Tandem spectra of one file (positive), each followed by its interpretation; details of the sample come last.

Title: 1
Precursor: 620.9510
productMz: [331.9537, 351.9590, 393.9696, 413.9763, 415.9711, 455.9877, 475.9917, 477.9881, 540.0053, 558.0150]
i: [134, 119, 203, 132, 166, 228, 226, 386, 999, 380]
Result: Reads as inorganic or metal-containing ion. It comes off at 2.5 min.

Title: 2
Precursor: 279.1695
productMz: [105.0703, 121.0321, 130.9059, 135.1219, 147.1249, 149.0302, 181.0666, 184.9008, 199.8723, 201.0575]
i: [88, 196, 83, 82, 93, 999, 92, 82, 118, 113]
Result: Formula: undetermined. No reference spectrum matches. It comes off at 11.2 min.

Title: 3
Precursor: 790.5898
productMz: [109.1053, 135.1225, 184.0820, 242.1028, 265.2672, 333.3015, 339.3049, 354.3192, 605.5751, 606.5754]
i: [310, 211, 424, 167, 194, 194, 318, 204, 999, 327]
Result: Tentative composition C43H85NO9P+. A better scan would help confirm this. It comes off at 11.8 min.

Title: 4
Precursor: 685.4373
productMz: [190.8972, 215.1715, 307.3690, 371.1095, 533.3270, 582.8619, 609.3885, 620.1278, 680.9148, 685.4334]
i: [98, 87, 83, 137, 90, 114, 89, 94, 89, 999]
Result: The ion is C42H63NaO4P+. Another ion of the same compound would help confirm this. It comes off at 13.4 min.

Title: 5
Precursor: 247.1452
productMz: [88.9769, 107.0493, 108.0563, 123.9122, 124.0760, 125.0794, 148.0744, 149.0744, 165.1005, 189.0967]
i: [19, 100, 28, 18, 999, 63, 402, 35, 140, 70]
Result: Possibly a dimer of the ion at 124.0760. Formula candidates: C14H19N2O2+ (score 0.20, explains 58%). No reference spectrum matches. It comes off at 16.3 min.

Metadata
Sample origin: Homo sapiens
Mass spectrometer: maXis
Method: organic extract, maXis
Material: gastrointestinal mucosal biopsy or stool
Data set: Human dataset
Keywords: Human, Gastrointestinal tract
Repository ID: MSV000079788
